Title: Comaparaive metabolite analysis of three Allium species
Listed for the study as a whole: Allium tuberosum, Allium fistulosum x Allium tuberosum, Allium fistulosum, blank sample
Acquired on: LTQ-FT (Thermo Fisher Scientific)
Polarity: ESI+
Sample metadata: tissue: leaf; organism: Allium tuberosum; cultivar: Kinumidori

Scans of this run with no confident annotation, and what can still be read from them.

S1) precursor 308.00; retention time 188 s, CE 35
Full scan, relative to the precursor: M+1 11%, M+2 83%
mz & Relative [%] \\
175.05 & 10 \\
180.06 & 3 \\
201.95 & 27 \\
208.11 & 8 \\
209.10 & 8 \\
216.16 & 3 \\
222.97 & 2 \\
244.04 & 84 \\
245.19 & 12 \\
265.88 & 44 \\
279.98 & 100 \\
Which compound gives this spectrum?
Reads as inorganic or metal-containing ion. A better scan would help confirm this.

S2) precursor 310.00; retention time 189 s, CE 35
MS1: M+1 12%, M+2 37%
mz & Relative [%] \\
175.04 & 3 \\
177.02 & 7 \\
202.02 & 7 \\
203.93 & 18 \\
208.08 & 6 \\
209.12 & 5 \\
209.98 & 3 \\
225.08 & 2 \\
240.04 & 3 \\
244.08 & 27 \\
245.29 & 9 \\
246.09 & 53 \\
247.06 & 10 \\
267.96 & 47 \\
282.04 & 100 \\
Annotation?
Reads as inorganic or metal-containing ion. A better scan would help confirm this.

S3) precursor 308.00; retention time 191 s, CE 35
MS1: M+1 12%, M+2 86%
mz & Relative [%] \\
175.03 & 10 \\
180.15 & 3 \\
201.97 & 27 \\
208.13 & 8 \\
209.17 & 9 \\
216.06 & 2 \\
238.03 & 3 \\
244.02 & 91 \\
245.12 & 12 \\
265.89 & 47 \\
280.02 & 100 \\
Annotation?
Reads as inorganic or metal-containing ion. A better scan would help confirm this.

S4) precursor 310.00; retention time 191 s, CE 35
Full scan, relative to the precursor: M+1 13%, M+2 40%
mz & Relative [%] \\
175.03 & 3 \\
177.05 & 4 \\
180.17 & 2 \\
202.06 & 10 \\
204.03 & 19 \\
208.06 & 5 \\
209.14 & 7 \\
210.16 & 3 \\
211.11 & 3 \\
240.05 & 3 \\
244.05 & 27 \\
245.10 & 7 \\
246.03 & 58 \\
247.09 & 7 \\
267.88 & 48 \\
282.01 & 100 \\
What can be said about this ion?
Reads as inorganic or metal-containing ion. A better scan would help confirm this.

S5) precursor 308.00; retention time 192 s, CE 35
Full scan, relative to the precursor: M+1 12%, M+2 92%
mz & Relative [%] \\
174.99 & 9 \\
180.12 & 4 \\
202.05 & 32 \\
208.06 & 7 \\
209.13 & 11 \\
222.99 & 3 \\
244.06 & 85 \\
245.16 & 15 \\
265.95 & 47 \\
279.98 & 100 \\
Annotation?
Reads as inorganic or metal-containing ion. A better scan would help confirm this.

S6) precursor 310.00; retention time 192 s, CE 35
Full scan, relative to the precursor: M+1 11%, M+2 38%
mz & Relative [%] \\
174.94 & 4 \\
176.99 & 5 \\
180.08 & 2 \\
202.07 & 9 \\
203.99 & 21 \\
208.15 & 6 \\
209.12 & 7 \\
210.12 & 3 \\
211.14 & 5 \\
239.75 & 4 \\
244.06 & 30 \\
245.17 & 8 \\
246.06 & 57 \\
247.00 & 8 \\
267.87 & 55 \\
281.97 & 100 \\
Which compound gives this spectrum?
Reads as inorganic or metal-containing ion. A better scan would help confirm this.

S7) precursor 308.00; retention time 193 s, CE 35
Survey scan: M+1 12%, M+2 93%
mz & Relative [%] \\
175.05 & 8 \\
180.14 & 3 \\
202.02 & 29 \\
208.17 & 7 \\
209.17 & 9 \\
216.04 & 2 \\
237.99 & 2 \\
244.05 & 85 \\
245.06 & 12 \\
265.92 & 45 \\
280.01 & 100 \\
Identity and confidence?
Reads as inorganic or metal-containing ion. A better scan would help confirm this.

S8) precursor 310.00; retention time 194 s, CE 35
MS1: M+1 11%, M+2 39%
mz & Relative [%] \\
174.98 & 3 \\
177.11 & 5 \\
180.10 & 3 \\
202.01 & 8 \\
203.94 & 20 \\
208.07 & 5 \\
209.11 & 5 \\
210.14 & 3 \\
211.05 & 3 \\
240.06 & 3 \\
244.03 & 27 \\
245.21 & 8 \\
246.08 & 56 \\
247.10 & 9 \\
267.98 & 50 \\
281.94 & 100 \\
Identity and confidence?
Reads as inorganic or metal-containing ion. A better scan would help confirm this.

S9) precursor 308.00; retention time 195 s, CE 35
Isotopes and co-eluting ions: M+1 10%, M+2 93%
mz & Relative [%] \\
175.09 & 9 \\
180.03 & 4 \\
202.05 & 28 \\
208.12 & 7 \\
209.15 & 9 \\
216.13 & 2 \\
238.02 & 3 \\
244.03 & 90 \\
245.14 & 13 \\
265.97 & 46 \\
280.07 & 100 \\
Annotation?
Reads as inorganic or metal-containing ion. A better scan would help confirm this.

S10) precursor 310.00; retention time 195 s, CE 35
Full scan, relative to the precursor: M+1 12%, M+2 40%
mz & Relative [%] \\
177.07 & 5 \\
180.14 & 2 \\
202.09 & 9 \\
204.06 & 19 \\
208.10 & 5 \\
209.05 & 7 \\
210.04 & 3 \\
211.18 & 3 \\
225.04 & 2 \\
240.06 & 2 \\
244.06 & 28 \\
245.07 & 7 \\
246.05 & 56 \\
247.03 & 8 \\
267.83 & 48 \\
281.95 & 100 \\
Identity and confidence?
Reads as inorganic or metal-containing ion. A better scan would help confirm this.

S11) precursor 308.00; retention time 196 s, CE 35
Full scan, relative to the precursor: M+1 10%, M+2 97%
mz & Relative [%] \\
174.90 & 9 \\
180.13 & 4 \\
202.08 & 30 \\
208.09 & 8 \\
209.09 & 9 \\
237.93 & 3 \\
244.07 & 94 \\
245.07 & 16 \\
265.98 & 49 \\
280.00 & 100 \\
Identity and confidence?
Reads as inorganic or metal-containing ion. A better scan would help confirm this.

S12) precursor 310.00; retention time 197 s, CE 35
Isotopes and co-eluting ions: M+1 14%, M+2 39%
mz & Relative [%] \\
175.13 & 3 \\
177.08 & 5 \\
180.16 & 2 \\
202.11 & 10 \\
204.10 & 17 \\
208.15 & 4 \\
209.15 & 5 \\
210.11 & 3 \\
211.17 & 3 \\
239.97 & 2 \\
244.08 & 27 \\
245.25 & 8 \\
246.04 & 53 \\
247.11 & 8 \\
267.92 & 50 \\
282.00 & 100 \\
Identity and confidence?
Reads as inorganic or metal-containing ion. A better scan would help confirm this.

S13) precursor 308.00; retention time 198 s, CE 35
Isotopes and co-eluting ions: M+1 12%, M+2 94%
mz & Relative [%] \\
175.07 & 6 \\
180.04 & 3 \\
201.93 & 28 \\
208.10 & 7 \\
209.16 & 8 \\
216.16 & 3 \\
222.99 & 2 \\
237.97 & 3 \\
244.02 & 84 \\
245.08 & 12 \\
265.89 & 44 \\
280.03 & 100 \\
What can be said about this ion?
Reads as inorganic or metal-containing ion. A better scan would help confirm this.

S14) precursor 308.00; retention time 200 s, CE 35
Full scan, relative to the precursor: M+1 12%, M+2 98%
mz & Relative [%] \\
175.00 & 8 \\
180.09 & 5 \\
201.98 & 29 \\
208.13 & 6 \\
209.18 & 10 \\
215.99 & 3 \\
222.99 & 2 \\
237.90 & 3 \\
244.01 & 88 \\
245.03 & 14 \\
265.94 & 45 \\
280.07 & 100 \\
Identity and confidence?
Reads as inorganic or metal-containing ion. A better scan would help confirm this.

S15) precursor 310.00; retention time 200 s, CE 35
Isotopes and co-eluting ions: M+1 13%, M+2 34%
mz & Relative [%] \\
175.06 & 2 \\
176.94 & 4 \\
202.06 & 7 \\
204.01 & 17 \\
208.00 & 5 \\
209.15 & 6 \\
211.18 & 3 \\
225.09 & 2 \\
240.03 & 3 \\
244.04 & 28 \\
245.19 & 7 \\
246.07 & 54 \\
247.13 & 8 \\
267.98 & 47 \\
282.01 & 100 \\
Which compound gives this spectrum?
Reads as inorganic or metal-containing ion. A better scan would help confirm this.

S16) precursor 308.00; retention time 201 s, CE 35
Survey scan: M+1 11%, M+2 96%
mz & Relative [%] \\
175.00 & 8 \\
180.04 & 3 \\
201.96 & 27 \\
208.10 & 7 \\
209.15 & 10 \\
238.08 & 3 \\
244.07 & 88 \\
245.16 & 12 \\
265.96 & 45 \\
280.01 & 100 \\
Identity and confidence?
Reads as inorganic or metal-containing ion. A better scan would help confirm this.

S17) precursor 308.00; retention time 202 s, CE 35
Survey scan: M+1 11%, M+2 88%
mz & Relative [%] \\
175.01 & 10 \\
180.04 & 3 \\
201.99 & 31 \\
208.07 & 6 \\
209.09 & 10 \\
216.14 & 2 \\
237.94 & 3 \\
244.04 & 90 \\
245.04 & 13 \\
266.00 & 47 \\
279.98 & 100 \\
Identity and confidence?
Reads as inorganic or metal-containing ion. A better scan would help confirm this.

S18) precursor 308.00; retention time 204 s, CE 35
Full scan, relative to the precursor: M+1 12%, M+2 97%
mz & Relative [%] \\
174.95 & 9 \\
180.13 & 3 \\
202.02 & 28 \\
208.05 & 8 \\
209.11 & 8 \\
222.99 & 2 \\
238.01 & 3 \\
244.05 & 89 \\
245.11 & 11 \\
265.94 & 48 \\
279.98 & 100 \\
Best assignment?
Reads as inorganic or metal-containing ion. A better scan would help confirm this.

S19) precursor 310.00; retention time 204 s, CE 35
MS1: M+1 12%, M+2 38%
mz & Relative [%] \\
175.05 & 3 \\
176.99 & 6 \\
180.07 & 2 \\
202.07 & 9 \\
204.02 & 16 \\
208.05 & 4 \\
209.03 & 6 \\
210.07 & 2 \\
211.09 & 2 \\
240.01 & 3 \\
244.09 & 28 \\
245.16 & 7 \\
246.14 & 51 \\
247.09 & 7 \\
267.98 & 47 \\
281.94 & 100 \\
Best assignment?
Reads as inorganic or metal-containing ion. A better scan would help confirm this.

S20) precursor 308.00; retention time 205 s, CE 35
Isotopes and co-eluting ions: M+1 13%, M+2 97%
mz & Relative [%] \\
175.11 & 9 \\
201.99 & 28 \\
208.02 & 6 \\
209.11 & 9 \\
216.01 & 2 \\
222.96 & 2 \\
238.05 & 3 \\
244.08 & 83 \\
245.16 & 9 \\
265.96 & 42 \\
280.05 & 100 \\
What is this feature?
Reads as inorganic or metal-containing ion. A better scan would help confirm this.

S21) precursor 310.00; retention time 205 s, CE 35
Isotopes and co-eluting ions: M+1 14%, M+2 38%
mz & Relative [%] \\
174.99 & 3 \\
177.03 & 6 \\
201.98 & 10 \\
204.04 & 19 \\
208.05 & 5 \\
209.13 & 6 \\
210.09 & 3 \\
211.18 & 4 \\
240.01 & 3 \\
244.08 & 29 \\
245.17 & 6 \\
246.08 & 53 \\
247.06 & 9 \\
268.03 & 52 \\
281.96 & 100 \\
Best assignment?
Reads as inorganic or metal-containing ion. A better scan would help confirm this.

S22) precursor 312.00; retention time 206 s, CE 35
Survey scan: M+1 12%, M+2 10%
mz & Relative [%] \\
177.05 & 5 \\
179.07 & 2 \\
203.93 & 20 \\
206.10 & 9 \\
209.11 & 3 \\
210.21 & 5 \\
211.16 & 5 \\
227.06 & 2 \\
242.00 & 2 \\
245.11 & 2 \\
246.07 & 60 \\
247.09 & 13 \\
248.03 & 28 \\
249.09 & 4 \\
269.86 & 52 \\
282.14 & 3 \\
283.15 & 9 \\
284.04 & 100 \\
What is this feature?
Reads as inorganic or metal-containing ion. A better scan would help confirm this.

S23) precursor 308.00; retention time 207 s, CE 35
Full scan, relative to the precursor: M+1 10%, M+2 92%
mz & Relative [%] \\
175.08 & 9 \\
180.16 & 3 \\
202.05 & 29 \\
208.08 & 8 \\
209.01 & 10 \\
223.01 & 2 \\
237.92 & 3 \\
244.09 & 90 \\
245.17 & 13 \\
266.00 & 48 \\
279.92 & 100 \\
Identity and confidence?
Reads as inorganic or metal-containing ion. A better scan would help confirm this.

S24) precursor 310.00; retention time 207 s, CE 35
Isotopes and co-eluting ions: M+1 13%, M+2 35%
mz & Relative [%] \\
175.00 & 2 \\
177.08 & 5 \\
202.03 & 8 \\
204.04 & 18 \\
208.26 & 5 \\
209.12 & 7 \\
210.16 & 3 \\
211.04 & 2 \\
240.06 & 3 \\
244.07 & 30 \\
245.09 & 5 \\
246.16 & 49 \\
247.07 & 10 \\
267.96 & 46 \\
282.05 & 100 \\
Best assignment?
Reads as inorganic or metal-containing ion. A better scan would help confirm this.

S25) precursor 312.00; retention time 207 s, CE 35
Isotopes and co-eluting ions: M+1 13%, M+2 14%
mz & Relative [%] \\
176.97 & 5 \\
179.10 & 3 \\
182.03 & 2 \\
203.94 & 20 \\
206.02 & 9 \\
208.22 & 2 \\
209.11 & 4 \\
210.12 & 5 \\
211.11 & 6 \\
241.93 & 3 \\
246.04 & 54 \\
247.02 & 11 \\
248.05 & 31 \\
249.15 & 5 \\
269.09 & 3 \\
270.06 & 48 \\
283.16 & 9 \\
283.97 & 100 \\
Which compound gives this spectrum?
Reads as inorganic or metal-containing ion. A better scan would help confirm this.
